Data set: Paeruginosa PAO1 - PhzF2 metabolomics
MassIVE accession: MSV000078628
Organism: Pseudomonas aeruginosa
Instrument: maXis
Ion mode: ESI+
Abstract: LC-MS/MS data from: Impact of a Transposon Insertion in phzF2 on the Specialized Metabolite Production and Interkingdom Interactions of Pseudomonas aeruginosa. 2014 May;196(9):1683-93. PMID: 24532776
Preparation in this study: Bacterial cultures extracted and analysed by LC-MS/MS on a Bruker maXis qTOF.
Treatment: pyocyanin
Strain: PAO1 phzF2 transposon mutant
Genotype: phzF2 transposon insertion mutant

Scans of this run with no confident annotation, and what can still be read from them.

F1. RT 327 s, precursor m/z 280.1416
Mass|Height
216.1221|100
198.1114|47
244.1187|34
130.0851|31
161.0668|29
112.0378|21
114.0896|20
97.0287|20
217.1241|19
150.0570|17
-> Neutral losses: 2 H2O to 244.1187, CH2O2 + H2O to 216.1221. Ranked ion formulas (unconfirmed): C11H22NO7+, score 0.67. If C11H22NO7+: fragment formulas: 244.1187 C11H18NO5+, 216.1221 C10H18NO4+, 198.1114 C10H16NO3+, 130.0851 C6H12NO2+, 97.0287 C5H5O2+. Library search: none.

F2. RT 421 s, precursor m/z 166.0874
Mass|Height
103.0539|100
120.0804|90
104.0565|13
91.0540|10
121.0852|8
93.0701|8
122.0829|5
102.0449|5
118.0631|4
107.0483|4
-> [M+H]+ of C9H11NO2; best candidate, uncertain: Phenylalanine, NC(Cc1ccccc1)C(=O)O.
Possible structures for C9H11NO2 [M+H]+ (probability): Phenylalanine, NC(Cc1ccccc1)C(=O)O: 50%; other: 50%
Peak assignments: 91.0540: C7H7+ (loss of C2H5NO2); 93.0701: C7H9+ (loss of C2H3NO2); 103.0539: C8H7+ (loss of CH5NO2); 120.0804: C8H10N+ (loss of CH2O2)

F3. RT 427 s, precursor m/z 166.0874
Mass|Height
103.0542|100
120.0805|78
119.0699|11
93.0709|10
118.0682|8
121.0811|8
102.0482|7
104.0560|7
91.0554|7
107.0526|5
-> Tentatively Phenylalanine, NC(Cc1ccccc1)C(=O)O or a related isomer (C9H11NO2, [M+H]+). This scan alone may not settle the call.
Possible structures for C9H11NO2 [M+H]+ (probability): Phenylalanine, NC(Cc1ccccc1)C(=O)O: 29%; other: 71%
Peak assignments: 103.0542: C8H7+ (loss of CH5NO2); 120.0805: C8H10N+ (loss of CH2O2)

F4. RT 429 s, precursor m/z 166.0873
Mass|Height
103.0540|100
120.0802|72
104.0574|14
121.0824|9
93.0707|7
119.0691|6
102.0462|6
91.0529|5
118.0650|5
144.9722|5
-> [M+H]+ of C9H11NO2; best candidate, uncertain: Phenylalanine, NC(Cc1ccccc1)C(=O)O.
Possible structures for C9H11NO2 [M+H]+ (probability): Phenylalanine, NC(Cc1ccccc1)C(=O)O: 51%; other: 49%
Peak assignments: 93.0707: C7H9+ (loss of C2H3NO2); 103.0540: C8H7+ (loss of CH5NO2); 118.0650: C8H8N+ (loss of CH4O2); 120.0802: C8H10N+ (loss of CH2O2)

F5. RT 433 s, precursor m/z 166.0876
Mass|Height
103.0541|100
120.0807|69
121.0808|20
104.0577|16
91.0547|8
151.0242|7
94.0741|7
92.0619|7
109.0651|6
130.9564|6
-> Tentatively Phenylalanine, NC(Cc1ccccc1)C(=O)O or a related isomer (C9H11NO2, [M+H]+). This scan alone may not settle the call.
Possible structures for C9H11NO2 [M+H]+ (probability): Phenylalanine, NC(Cc1ccccc1)C(=O)O: 29%; other: 71%
Peak assignments: 91.0547: C7H7+ (loss of C2H5NO2); 103.0541: C8H7+ (loss of CH5NO2); 109.0651: C7H9O+ (loss of C2H3NO); 120.0807: C8H10N+ (loss of CH2O2)

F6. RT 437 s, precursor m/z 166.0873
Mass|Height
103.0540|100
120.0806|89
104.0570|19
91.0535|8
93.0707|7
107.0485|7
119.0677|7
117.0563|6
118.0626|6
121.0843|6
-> [M+H]+ of C9H11NO2; best candidate, uncertain: Phenylalanine, NC(Cc1ccccc1)C(=O)O.
Possible structures for C9H11NO2 [M+H]+ (probability): Phenylalanine, NC(Cc1ccccc1)C(=O)O: 50%; other: 50%
Peak assignments: 91.0535: C7H7+ (loss of C2H5NO2); 93.0707: C7H9+ (loss of C2H3NO2); 103.0540: C8H7+ (loss of CH5NO2); 107.0485: C7H7O+ (loss of C2H5NO); 120.0806: C8H10N+ (loss of CH2O2)

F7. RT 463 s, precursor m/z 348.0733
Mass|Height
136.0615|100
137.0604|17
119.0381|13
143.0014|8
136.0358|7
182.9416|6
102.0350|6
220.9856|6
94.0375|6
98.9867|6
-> Tentatively 3'-AMP, Nc1ncnc2c1ncn2C1OC(CO)C(OP(=O)(O)O)C1O or a related isomer (C10H14N5O7P, [M+H]+).
Possible structures for C10H14N5O7P [M+H]+ (probability): 2'-Adenylic acid, Nc1ncnc2c1ncn2C1OC(CO)C(O)C1OP(=O)(O)O: 30%; 3'-AMP, Nc1ncnc2c1ncn2C1OC(CO)C(OP(=O)(O)O)C1O: 11%; Nc1ncnc2c1ncn2C1OC(CO)C2OP(O)(O)(O)OC21: 4%; other: 55%
Peak assignments: 136.0615: C5H6N5+

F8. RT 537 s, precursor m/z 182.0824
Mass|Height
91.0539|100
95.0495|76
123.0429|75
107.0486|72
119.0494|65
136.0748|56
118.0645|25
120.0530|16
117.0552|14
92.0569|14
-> [M+H]+ of C9H11NO3; best candidate, uncertain: Tyrosine, NC(Cc1ccc(O)cc1)C(=O)O.
Possible structures for C9H11NO3 [M+H]+ (probability): Tyrosine, NC(Cc1ccc(O)cc1)C(=O)O: 61%; other: 39%
Peak assignments: 91.0539: C7H7+ (loss of C2H5NO3); 95.0495: C6H7O+ (loss of C3H5NO2); 107.0486: C7H7O+ (loss of C2H5NO2); 117.0552: C5H9O3+ (loss of C4H3N); 118.0645: C8H8N+ (loss of CH2O2 + H2O); 119.0494: C8H7O+ (loss of CH5NO2); 136.0748: C8H10NO+ (loss of CH2O2)

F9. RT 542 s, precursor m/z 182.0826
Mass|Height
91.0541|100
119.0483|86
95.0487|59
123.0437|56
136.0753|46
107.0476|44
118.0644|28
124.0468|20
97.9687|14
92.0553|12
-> Likely Tyrosine, NC(Cc1ccc(O)cc1)C(=O)O (C9H11NO3, [M+H]+). This scan alone may not settle the call.
Possible structures for C9H11NO3 [M+H]+ (probability): Tyrosine, NC(Cc1ccc(O)cc1)C(=O)O: 84%; other: 16%
Peak assignments: 91.0541: C7H7+ benzyl/tropylium; 95.0487: C6H7O+ (loss of C3H5NO2); 118.0644: C8H8N+ (loss of CH2O2 + H2O); 119.0483: C8H7O+ (loss of CH5NO2); 123.0437: C7H7O2+ (loss of C2H5NO); 136.0753: C8H10NO+ tyrosine immonium

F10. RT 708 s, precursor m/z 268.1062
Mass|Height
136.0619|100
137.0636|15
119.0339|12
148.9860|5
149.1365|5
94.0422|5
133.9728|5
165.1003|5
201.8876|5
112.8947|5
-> Likely Adenosine, Nc1ncnc2c1ncn2C1OC(CO)C(O)C1O (C10H13N5O4, [M+H]+). This scan alone may not settle the call.
Possible structures for C10H13N5O4 [M+H]+ (probability): Adenosine, Nc1ncnc2c1ncn2C1OC(CO)C(O)C1O: 72%; other: 28%
Peak assignments: 119.0339: C4H7O4+ (loss of C6H7N5); 136.0619: C5H6N5+ protonated adenine

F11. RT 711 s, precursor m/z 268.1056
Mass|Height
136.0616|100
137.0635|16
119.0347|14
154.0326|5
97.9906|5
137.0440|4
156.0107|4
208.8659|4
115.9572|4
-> Likely Adenosine, Nc1ncnc2c1ncn2C1OC(CO)C(O)C1O (C10H13N5O4, [M+H]+). This scan alone may not settle the call.
Possible structures for C10H13N5O4 [M+H]+ (probability): Adenosine, Nc1ncnc2c1ncn2C1OC(CO)C(O)C1O: 72%; other: 28%
Peak assignments: 136.0616: C5H6N5+ protonated adenine

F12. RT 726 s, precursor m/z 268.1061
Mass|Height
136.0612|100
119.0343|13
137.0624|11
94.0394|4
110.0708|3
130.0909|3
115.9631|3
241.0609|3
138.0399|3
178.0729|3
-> Likely Adenosine, Nc1ncnc2c1ncn2C1OC(CO)C(O)C1O (C10H13N5O4, [M+H]+). Class: Purine nucleosides.
Possible structures for C10H13N5O4 [M+H]+ (probability): Adenosine, Nc1ncnc2c1ncn2C1OC(CO)C(O)C1O: 88%; other: 12%
Peak assignments: 136.0612: C5H6N5+ protonated adenine

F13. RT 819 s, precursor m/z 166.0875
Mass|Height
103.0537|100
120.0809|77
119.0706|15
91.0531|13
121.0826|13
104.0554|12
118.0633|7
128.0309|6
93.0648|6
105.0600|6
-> Tentatively Phenylalanine, NC(Cc1ccccc1)C(=O)O or a related isomer (C9H11NO2, [M+H]+). This scan alone may not settle the call.
Possible structures for C9H11NO2 [M+H]+ (probability): Phenylalanine, NC(Cc1ccccc1)C(=O)O: 29%; other: 71%
Peak assignments: 103.0537: C8H7+ (loss of CH5NO2); 120.0809: C8H10N+ (loss of CH2O2)

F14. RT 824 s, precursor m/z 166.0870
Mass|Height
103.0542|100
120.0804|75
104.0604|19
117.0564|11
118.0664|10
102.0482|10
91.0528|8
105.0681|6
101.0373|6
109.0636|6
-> Ion C9H12NO2+, likely [M+H]+ of C9H11NO2; structure open. This scan alone may not settle the call.
Possible structures for C9H11NO2 [M+H]+ (probability): Phenylalanine, NC(Cc1ccccc1)C(=O)O: 26%; other: 74%
Peak assignments: 103.0542: C8H7+ (loss of CH5NO2); 117.0564: C8H7N+•; 120.0804: C8H10N+ (loss of CH2O2)

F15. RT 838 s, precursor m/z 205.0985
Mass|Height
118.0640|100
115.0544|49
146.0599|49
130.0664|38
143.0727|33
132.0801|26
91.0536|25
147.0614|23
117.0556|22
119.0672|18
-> [M+H]+ of C11H12N2O2; best candidate, uncertain: Tryptophan, NC(Cc1c[nH]c2ccccc12)C(=O)O. This scan alone may not settle the call.
Possible structures for C11H12N2O2 [M+H]+ (probability): Tryptophan, NC(Cc1c[nH]c2ccccc12)C(=O)O: 67%; other: 33%
Peak assignments: 91.0536: C7H7+ (loss of C4H6N2O2); 115.0544: C9H7+ (loss of C2H6N2O2); 118.0640: C8H8N+ (loss of C3H5NO2); 132.0801: C9H10N+ (loss of C2H3NO2); 143.0727: C10H9N+•; 146.0599: C9H8NO+ (loss of C2H5NO)

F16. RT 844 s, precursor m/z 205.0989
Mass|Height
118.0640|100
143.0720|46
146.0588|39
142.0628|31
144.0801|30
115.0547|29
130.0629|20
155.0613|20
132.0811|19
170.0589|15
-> [M+H]+ of C11H12N2O2; best candidate, uncertain: Tryptophan, NC(Cc1c[nH]c2ccccc12)C(=O)O. Class: Indoles and derivatives.
Possible structures for C11H12N2O2 [M+H]+ (probability): Tryptophan, NC(Cc1c[nH]c2ccccc12)C(=O)O: 70%; other: 30%
Peak assignments: 115.0547: C9H7+ (loss of C2H6N2O2); 118.0640: C8H8N+ (loss of C3H5NO2); 132.0811: C9H10N+ (loss of C2H3NO2); 143.0720: C10H9N+•; 144.0801: C10H10N+ (loss of CH3NO2); 170.0589: C11H8NO+ (loss of H2O + NH3)

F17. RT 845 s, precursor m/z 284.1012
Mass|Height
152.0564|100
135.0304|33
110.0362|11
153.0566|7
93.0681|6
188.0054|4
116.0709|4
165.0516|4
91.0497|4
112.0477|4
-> Tentatively Guanosine, Nc1nc2c(ncn2C2OC(CO)C(O)C2O)c(=O)[nH]1 or a related isomer (C10H13N5O5, [M+H]+).
Possible structures for C10H13N5O5 [M+H]+ (probability): Guanosine, Nc1nc2c(ncn2C2OC(CO)C(O)C2O)c(=O)[nH]1: 47%; other: 53%
Peak assignments: 110.0362: C6H6O2+•; 135.0304: C5H3N4O+ (loss of C5H11NO4); 152.0564: C5H6N5O+ (loss of C5H8O4)

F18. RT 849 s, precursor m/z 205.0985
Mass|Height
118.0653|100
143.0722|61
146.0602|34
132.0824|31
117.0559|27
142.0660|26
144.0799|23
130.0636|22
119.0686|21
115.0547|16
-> Ion C11H13N2O2+, likely [M+H]+ of C11H12N2O2; structure open. This scan alone may not settle the call.
Possible structures for C11H12N2O2 [M+H]+ (probability): Tryptophan, NC(Cc1c[nH]c2ccccc12)C(=O)O: 30%; other: 70%
Peak assignments: 115.0547: C9H7+ (loss of C2H6N2O2); 118.0653: C8H8N+ (loss of C3H5NO2); 143.0722: C10H9N+•; 144.0799: C10H10N+ (loss of CH3NO2); 146.0602: C9H8NO+ (loss of C2H5NO)

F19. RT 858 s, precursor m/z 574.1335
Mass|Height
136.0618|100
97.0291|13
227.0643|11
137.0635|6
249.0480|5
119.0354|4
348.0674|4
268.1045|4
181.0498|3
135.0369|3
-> Tentatively Nc1ncnc2c1ncn2C1OC(COP(=O)(O)OCC2OC(n3ccc(=O)[nH]c3=O)C(O)C2O)C(O)C1O or a related isomer (C19H24N7O12P, [M+H]+).
Possible structures for C19H24N7O12P [M+H]+ (probability): Nc1ncnc2c1ncn2C1OC(CO)C(OP(=O)(O)OCC2OC(n3ccc(=O)[nH]c3=O)C(O)C2O)C1O: 16%; Uridylyladenosine, Nc1ncnc2c1ncn2C1OC(COP(=O)(O)OC2C(CO)OC(n3ccc(=O)[nH]c3=O)C2O)C(O)C1O: 7%; Nc1ncnc2c1ncn2C1OC(COP(=O)(O)OCC2OC(n3ccc(=O)[nH]c3=O)C(O)C2O)C(O)C1O: 3%; other: 74%
Peak assignments: 97.0291: C5H5O2+; 119.0354: C5H3N4+; 136.0618: C5H6N5+

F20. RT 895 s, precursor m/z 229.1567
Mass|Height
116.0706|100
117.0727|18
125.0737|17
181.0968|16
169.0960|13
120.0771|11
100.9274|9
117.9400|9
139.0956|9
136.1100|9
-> Best ion formula, uncertain: C11H21N2O3+.
Peak assignments: 116.0706: C5H10NO2+ (loss of C6H11NO); 169.0960: C8H13N2O2+ (loss of C3H8O); 181.0968: C9H13N2O2+ (loss of C2H8O)

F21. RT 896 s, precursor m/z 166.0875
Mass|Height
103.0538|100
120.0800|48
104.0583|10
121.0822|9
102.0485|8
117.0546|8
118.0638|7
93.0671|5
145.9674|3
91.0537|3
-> Best ion formula, uncertain: C9H12NO2+. This spectrum alone may not be enough to confirm it.
Possible structures for C9H11NO2 [M+H]+ (probability): Phenylalanine, NC(Cc1ccccc1)C(=O)O: 37%; other: 63%
Peak assignments: 103.0538: C8H7+ (loss of CH5NO2); 120.0800: C8H10N+ (loss of CH2O2)

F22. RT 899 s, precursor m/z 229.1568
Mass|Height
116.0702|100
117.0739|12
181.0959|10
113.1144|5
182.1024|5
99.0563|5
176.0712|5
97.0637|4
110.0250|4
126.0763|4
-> Ion C11H21N2O3+, likely [M+H]+ of C11H20N2O3; structure open.
Peak assignments: 97.0637: C6H9O+ (loss of C5H12N2O2); 116.0702: C5H10NO2+ (loss of C6H11NO); 181.0959: C9H13N2O2+ (loss of C2H8O)

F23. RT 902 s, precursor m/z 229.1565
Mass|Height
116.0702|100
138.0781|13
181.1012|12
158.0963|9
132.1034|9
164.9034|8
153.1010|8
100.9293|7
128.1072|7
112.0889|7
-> Ion C11H21N2O3+, likely [M+H]+ of C11H20N2O3; structure open.
Peak assignments: 116.0702: C5H10NO2+ (loss of C6H11NO); 128.1072: C7H14NO+ (loss of C4H7NO2); 138.0781: C7H10N2O+•; 158.0963: C11H12N+ (loss of H9NO3)

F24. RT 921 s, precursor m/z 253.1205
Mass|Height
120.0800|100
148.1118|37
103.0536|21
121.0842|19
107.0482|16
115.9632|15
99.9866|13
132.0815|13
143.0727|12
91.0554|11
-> Ion C12H17N2O4+, likely [M+H]+ of C12H16N2O4; structure open. Class: Carboxylic acids and derivatives.
Peak assignments: 103.0536: C8H7+ (loss of C4H10N2O4); 107.0482: C7H7O+ (loss of C5H10N2O3); 120.0800: C8H10N+ (loss of C4H7NO4); 132.0815: C9H10N+ (loss of C3H7NO4); 143.0727: C10H9N+•; 148.1118: C10H14N+ (loss of C2H3NO4)

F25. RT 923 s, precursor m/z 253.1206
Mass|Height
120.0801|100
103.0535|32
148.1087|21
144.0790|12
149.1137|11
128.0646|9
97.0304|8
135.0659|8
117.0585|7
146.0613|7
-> Ion C12H17N2O4+, likely [M+H]+ of C12H16N2O4; structure open. Class: Carboxylic acids and derivatives.
Possible structures for C12H16N2O4 [M+H]+ (probability): H-Phe-Ser-OH, NC(Cc1ccccc1)C(=O)NC(CO)C(=O)O: 14%; other: 86%
Peak assignments: 103.0535: C8H7+ (loss of C4H10N2O4); 120.0801: C8H10N+ (loss of C4H7NO4); 135.0659: C5H11O4+ (loss of C7H6N2)

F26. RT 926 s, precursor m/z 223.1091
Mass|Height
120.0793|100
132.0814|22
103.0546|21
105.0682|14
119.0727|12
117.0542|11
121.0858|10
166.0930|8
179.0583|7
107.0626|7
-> Ion C11H15N2O3+, likely [M+H]+ of C11H14N2O3; structure open.

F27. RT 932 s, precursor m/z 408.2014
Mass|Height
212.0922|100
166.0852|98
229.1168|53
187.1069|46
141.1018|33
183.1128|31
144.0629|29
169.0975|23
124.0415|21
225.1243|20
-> Best ion formula, uncertain: C16H30N3O9+.
Peak assignments: 141.1018: C7H13N2O+; 166.0852: C9H12NO2+; 169.0975: C8H13N2O2+; 183.1128: C9H15N2O2+; 187.1069: C8H15N2O3+; 212.0922: C10H14NO4+ (loss of C6H16N2O5); 225.1243: C11H17N2O3+ (loss of C5H13NO6); 229.1168: C10H17N2O4+ (loss of C6H13NO5)

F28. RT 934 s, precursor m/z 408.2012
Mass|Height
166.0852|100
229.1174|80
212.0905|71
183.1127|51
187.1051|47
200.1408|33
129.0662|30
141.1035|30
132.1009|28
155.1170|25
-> Best ion formula, uncertain: C16H30N3O9+.
Peak assignments: 129.0662: C5H9N2O2+; 132.1009: C6H14NO2+; 155.1170: C8H15N2O+; 166.0852: C9H12NO2+; 183.1127: C9H15N2O2+; 212.0905: C10H14NO4+ (loss of C6H16N2O5); 229.1174: C10H17N2O4+ (loss of C6H13NO5)

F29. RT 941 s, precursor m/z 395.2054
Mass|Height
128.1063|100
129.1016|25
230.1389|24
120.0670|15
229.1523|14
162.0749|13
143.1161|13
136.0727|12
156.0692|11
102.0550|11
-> Small ions: 102.0550 C4H8NO2+. Formula: undetermined. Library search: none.

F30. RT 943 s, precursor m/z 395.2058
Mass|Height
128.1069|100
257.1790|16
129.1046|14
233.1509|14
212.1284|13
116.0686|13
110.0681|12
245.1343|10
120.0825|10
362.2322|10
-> Neutral losses: C6H10O5 to 233.1509. Formula: undetermined. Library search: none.

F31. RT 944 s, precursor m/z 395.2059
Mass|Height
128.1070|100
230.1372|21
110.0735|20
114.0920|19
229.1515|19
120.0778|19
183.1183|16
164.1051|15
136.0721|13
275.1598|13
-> Small ions: 128.1070 C7H14NO+, 114.0920 C6H12NO+. Formula: undetermined. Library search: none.

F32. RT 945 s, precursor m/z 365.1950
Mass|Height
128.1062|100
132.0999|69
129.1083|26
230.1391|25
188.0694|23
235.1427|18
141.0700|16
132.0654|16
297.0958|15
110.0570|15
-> Small ions: 141.0700 C11H9+, 132.0654 C5H10NO3+. Formula: undetermined. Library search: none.

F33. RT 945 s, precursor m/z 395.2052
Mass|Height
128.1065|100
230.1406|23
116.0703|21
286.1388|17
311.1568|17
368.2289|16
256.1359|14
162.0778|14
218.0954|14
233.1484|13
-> Neutral losses: C6H10O5 to 233.1484. Small ions: 116.0703 C5H10NO2+. Formula: undetermined. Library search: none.

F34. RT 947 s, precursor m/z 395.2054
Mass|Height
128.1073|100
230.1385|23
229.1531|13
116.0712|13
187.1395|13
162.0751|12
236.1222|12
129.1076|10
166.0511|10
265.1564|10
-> Small ions: 128.1073 C7H14NO+, 116.0712 C5H10NO2+. Formula: undetermined. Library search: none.
